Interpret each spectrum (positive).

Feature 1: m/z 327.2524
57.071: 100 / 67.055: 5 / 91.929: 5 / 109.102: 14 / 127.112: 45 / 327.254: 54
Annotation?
Ion formula probably C19H35O4+. RT 10.5 min.
Fragment ions: 327.254: precursor | 127.112: C8H15O+ | 109.102: C8H13+ | 67.055: C5H7+ | 57.071: C4H9+

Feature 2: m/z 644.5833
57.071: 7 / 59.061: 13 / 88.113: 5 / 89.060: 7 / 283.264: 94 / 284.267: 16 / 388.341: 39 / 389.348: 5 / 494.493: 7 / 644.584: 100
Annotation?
Ion formula probably C38H78NO6+. RT 10.6 min.
Fragment ions: 644.584: precursor | 494.493: C32H64NO2+ (C6H14O4 lost) | 388.341: C22H46NO4+ | 283.264: C18H35O2+ | 88.113: C5H14N+ | 57.071: C4H9+

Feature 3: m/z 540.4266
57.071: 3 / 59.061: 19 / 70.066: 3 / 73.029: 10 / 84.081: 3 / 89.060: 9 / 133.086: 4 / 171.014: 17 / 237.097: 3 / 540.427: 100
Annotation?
Ion formula probably C31H58NO6+. A better scan would help confirm this. RT 10.8 min.

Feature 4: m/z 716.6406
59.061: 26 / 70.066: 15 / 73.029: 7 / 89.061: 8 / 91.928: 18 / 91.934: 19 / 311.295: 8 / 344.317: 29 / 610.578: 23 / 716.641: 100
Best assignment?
Small ions: 89.061 C4H9O2+, 73.029 C3H5O2+, 70.066 C4H8N+, 59.061 C2H7N2+. Often a marker: 89.061 (polyethylene glycol unit), 70.066 (proline immonium); isomers are possible. No confident formula. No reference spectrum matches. RT 11.0 min.

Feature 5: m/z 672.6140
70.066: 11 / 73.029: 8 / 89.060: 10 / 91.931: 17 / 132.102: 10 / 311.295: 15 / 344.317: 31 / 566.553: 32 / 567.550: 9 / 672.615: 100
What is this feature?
C40H82NO6+; most likely C40H81NO6 as [M+H]+. No structure assigned. RT 11.1 min.
Fragment ions: 672.615: precursor | 566.553: C36H72NO3+ (C4H10O3 lost) | 344.317: C20H42NO3+ | 311.295: C20H39O2+ | 132.102: C6H14NO2+ | 73.029: C3H5O2+ | 70.066: C4H8N+

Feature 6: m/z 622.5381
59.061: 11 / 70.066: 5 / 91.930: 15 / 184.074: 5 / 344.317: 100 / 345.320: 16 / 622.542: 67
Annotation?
Small ions: 70.066 C4H8N+, 59.061 C2H7N2+. No confident formula. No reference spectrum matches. RT 11.2 min.

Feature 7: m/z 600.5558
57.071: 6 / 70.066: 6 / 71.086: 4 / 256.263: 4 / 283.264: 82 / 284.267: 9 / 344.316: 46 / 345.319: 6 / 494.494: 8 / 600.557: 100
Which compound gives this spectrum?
Formula candidates: C36H74NO5+ 0.64. Under C36H74NO5+: assigned ions: 494.494 C32H64NO2+, 344.316 C20H42NO3+, 283.264 C18H35O2+, 256.263 C16H34NO+, 71.086 C5H11+, 57.071 C4H9+. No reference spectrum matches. RT 11.2 min.

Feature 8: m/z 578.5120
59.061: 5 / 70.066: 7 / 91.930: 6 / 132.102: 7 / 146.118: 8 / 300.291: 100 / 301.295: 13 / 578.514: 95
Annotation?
Ion formula probably C34H69NNaO4+. This ion alone may not settle the call. RT 11.3 min.
Fragment ions: 578.514: precursor | 300.291: C18H38NO2+ | 146.118: C7H16NO2+ | 132.102: C6H14NO2+ | 70.066: C4H8N+

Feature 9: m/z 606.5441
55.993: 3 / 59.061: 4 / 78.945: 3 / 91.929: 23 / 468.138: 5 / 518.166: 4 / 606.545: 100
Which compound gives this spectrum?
Ion formula probably C36H73NNaO4+. This ion alone may not settle the call. RT 11.8 min.

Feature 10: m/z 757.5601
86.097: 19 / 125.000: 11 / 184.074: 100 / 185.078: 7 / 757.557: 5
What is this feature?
Lipid PC 34:3 (C42H78NO8P, [M+H]+); chains and positions are not fixed. The selected precursor is its M+1 isotope peak. RT 12.2 min.

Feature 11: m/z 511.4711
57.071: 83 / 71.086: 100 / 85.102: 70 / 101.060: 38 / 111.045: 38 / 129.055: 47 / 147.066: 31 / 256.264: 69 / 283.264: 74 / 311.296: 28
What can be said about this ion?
Small ions: 85.102 C6H13+, 71.086 C5H11+, 57.071 C4H9+. No confident formula. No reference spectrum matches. RT 12.3 min.

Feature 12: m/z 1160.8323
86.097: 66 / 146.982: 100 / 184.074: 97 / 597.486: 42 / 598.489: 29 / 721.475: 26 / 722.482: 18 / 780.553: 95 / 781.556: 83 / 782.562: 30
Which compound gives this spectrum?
Small ions: 86.097 C5H12N+. No confident formula. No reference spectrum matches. RT 12.4 min.

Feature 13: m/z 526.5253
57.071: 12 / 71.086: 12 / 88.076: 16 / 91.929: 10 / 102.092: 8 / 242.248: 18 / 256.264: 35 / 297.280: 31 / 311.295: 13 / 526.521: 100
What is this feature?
Small ions: 88.076 C4H10NO+, 71.086 C5H11+, 57.071 C4H9+. No confident formula. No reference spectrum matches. RT 12.7 min.

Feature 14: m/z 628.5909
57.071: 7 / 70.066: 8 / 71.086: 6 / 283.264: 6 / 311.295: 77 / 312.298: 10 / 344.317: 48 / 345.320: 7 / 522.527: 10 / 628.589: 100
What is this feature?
Formula candidates: C38H78NO5+ 0.54. Under C38H78NO5+: fragment formulas: 522.527 C34H68NO2+, 344.317 C20H42NO3+, 311.295 C20H39O2+, 283.264 C18H35O2+, 71.086 C5H11+, 57.071 C4H9+. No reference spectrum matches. RT 12.7 min.

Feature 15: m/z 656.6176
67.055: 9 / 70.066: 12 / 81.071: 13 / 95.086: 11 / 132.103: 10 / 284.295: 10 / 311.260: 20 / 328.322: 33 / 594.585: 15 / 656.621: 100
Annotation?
Ion formula probably C40H82NO5+. RT 12.7 min.
Fragment ions: 656.621: precursor | 594.585: C38H76NO3+ (C2H6O2 lost) | 328.322: C20H42NO2+ | 311.260: C19H35O3+ | 284.295: C18H38NO+ | 95.086: C7H11+ | 81.071: C6H9+ | 67.055: C5H7+

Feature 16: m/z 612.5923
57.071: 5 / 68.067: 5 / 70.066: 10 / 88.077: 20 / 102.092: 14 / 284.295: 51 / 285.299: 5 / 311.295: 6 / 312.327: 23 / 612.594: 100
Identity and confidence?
Ion formula probably C38H78NO4+. RT 12.8 min.
Fragment ions: 612.594: precursor | 312.327: C20H42NO+ | 311.295: C20H39O2+ | 284.295: C18H38NO+ | 57.071: C4H9+

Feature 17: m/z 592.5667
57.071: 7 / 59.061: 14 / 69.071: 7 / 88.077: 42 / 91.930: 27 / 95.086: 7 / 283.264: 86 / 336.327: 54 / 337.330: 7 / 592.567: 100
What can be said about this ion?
Small ions: 95.086 C7H11+, 88.077 C4H10NO+, 69.071 C5H9+, 59.061 C2H7N2+, 57.071 C4H9+. Formula candidates: C38H74NO3+ 0.40. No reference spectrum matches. RT 13.3 min.

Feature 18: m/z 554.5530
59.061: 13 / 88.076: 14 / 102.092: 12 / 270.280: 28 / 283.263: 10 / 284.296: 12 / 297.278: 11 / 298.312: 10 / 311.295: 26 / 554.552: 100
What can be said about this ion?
Formula candidates: C35H72NO3+ 0.62. Top candidate: [M+H]+ of C35H71NO3. Under C35H72NO3+: fragment formulas: 311.295 C20H39O2+, 298.312 C19H40NO+, 297.278 C19H37O2+, 284.296 C18H38NO+, 283.263 C18H35O2+, 270.280 C17H36NO+, 102.092 C5H12NO+, 88.076 C4H10NO+. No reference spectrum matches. RT 13.4 min.

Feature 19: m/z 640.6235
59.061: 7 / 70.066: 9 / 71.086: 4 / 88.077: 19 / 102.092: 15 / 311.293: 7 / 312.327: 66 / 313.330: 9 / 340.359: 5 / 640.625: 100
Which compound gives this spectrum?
Ion formula probably C40H82NO4+. RT 13.5 min.
Fragment ions: 640.625: precursor | 340.359: C22H46NO+ | 312.327: C20H42NO+ | 102.092: C5H12NO+ | 88.077: C4H10NO+ | 71.086: C5H11+ | 70.066: C4H8N+

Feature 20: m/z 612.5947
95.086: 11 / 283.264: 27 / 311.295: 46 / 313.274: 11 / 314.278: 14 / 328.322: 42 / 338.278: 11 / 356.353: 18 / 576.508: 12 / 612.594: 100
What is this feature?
Ion formula probably C38H78NO4+. RT 13.6 min.
Fragment ions: 612.594: precursor | 356.353: C22H46NO2+ | 328.322: C20H42NO2+ | 313.274: C19H37O3+ | 311.295: C20H39O2+ | 283.264: C18H35O2+ | 95.086: C7H11+

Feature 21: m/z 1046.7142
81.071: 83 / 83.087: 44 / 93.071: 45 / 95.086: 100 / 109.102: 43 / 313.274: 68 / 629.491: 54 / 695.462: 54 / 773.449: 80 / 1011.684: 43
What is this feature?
Mass differences fit H2O + NH3 to 1011.684. Small ions: 109.102 C8H13+, 95.086 C7H11+, 93.071 C7H9+, 83.087 C6H11+, 81.071 C6H9+. No confident formula. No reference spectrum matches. RT 13.7 min.

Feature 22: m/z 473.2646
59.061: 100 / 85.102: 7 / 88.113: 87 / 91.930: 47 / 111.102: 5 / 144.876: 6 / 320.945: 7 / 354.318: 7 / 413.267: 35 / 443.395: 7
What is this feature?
Small ions: 88.113 C5H14N+, 85.102 C6H13+, 59.061 C2H7N2+. No confident formula. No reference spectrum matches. RT 13.9 min.

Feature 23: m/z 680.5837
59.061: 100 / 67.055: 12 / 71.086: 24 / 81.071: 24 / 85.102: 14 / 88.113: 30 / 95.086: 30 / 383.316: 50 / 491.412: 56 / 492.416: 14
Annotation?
Ion formula C41H78NO6+; adduct and structure open. Class: Glycerolipids. RT 14.2 min.
Fragment ions: 491.412: C31H55O4+ (C10H23NO2 lost) | 383.316: C23H43O4+ | 95.086: C7H11+ | 85.102: C6H13+ | 81.071: C6H9+ | 71.086: C5H11+ | 67.055: C5H7+

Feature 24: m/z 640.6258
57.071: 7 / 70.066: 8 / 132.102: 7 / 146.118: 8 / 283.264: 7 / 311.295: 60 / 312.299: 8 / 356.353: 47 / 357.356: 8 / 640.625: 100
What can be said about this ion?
Ion formula probably C40H82NO4+. RT 14.2 min.
Fragment ions: 640.625: precursor | 356.353: C22H46NO2+ | 311.295: C20H39O2+ | 283.264: C18H35O2+ | 146.118: C7H16NO2+ | 132.102: C6H14NO2+ | 70.066: C4H8N+ | 57.071: C4H9+

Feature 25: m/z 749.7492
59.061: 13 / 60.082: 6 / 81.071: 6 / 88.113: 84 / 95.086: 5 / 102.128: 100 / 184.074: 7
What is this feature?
Small ions: 102.128 C6H16N+, 88.113 C5H14N+, 81.071 C6H9+, 60.082 C3H10N+, 59.061 C2H7N2+. Formula candidates: C48H97N2O3+ 0.12. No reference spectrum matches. RT 14.6 min.

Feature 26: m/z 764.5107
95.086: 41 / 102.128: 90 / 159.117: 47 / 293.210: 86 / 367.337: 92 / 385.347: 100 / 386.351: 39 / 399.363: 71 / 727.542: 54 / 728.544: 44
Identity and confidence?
Small ions: 102.128 C6H16N+, 95.086 C7H11+. No confident formula. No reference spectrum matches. RT 14.9 min.

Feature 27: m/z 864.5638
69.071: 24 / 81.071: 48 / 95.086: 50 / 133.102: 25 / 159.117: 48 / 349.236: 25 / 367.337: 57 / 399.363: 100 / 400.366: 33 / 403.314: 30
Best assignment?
Small ions: 95.086 C7H11+, 81.071 C6H9+, 69.071 C5H9+. No confident formula. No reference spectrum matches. RT 15.0 min.

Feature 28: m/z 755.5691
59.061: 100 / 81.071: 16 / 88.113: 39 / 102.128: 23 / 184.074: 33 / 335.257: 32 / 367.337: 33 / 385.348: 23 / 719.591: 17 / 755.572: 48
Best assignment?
Small ions: 102.128 C6H16N+, 88.113 C5H14N+, 81.071 C6H9+, 59.061 C2H7N2+. No confident formula. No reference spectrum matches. RT 15.1 min.

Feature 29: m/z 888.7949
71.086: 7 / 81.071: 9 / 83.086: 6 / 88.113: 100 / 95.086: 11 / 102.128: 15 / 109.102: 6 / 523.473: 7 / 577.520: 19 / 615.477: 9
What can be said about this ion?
Ion formula probably C56H106NO6+. RT 15.9 min.
Fragment ions: 577.520: C37H69O4+ | 523.473: C33H63O4+ | 109.102: C8H13+ | 95.086: C7H11+ | 83.086: C6H11+ | 81.071: C6H9+ | 71.086: C5H11+

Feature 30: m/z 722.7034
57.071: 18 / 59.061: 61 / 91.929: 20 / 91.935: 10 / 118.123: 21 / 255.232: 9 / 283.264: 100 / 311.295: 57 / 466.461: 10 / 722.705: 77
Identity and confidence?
Small ions: 118.123 C6H16NO+, 59.061 C2H7N2+, 57.071 C4H9+. No confident formula. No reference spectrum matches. RT 16.5 min.

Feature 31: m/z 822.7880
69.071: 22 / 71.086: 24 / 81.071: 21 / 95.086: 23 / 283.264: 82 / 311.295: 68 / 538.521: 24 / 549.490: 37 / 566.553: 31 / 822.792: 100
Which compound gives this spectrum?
Small ions: 95.086 C7H11+, 81.071 C6H9+, 71.086 C5H11+, 69.071 C5H9+. No confident formula. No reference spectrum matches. RT 16.7 min.

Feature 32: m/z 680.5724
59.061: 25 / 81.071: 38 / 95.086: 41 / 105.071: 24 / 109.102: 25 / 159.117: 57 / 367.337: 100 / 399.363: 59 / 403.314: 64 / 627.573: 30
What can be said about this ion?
Small ions: 109.102 C8H13+, 105.071 C8H9+, 95.086 C7H11+, 81.071 C6H9+, 59.061 C2H7N2+. No confident formula. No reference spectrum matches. RT 16.7 min.

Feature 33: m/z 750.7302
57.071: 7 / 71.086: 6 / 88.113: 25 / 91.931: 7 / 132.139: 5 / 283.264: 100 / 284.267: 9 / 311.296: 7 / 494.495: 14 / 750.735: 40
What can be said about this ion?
Small ions: 88.113 C5H14N+, 71.086 C5H11+, 57.071 C4H9+. Formula candidates: C48H96NO4+ 0.19. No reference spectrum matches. RT 16.8 min.

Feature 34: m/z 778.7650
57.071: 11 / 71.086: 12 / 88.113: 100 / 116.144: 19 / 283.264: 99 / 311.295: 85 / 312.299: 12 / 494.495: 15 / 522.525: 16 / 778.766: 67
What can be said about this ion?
Ion formula probably C50H100NO4+. RT 17.1 min.
Fragment ions: 778.766: precursor | 522.525: C34H68NO2+ | 494.495: C32H64NO2+ | 311.295: C20H39O2+ | 283.264: C18H35O2+ | 116.144: C7H18N+ | 88.113: C5H14N+ | 71.086: C5H11+ | 57.071: C4H9+

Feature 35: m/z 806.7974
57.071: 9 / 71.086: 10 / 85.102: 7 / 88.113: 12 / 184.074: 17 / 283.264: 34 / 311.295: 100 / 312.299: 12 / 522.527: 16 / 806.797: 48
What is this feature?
Ion formula probably C52H104NO4+. RT 17.4 min.
Fragment ions: 806.797: precursor | 522.527: C34H68NO2+ | 311.295: C20H39O2+ | 283.264: C18H35O2+ | 88.113: C5H14N+ | 85.102: C6H13+ | 71.086: C5H11+ | 57.071: C4H9+

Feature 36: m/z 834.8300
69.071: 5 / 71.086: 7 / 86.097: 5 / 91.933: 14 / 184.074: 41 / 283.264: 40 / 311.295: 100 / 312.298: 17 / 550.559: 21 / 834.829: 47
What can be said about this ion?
Small ions: 86.097 C5H12N+, 71.086 C5H11+, 69.071 C5H9+. No confident formula. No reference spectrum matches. RT 17.7 min.

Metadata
Organism or sample type: Homo sapiens
Acquired on: Q-Exactive
Preparation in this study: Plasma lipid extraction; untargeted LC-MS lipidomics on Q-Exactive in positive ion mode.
Material: plasma
Clinical group: early-stage lung cancer
Method: positive mode LC-MS, Q-Exactive
Title: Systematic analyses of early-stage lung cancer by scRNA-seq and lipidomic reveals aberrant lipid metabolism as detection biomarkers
